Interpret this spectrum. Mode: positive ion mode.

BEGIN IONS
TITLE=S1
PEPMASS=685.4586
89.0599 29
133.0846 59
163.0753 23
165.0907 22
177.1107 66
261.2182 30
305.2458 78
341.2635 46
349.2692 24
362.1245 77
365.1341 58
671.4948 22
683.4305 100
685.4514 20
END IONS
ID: Fragments with one fitting formula: 89.0599 C4H9O2+. Eluted at 7.2 min.

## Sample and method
Source: Homo sapiens
MS platform: maXis
Study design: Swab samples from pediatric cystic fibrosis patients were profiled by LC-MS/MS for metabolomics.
Clinical group: pediatric cystic fibrosis
Method: maXis LC-MS/MS
Dataset: Pediatric CF samples
Accession: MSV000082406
